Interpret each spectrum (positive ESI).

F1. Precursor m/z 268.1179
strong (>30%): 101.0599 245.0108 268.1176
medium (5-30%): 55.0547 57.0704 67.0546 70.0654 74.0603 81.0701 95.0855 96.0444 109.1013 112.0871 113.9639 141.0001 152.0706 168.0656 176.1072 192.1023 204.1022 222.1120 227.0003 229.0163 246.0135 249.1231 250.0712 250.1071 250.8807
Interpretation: The ion is C13H18NO5+. RT 1.4 min.

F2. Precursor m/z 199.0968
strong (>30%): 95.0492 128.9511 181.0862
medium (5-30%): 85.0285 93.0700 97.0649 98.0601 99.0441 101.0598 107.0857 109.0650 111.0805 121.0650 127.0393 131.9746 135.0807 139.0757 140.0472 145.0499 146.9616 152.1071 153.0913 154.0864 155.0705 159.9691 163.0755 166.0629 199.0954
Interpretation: Neutral losses: H2O to 181.0862, CH2O2 to 153.0913, C2H4O2 to 139.0757, CH2O2 + H2O to 135.0807. Small ions: 155.0705 C8H11O3+, 154.0864 C8H12NO2+, 139.0757 C8H11O2+, 121.0650 C8H9O+, 99.0441 C5H7O2+, 95.0492 C6H7O+, 93.0700 C7H9+, 85.0285 C4H5O2+. No formula scored well. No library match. RT 1.4 min.

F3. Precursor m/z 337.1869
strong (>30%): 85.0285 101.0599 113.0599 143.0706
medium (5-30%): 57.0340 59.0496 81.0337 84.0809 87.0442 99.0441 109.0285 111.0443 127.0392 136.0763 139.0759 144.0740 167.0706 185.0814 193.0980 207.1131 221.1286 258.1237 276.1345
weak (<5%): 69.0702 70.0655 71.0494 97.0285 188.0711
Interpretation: Small ions: 143.0706 C7H11O3+, 113.0599 C6H9O2+, 111.0443 C6H7O2+, 101.0599 C5H9O2+, 87.0442 C4H7O2+, 85.0285 C4H5O2+, 84.0809 C5H10N+, 59.0496 C3H7O+. Formula candidates: C16H25N4O4+ (score 0.56, explains 100%); C15H29O8+ (score 0.08, explains 78%). The first would be C16H24N4O4 as [M+H]+. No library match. RT 1.4 min.

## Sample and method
Species: Homo sapiens
MS platform: Q Exactive
Study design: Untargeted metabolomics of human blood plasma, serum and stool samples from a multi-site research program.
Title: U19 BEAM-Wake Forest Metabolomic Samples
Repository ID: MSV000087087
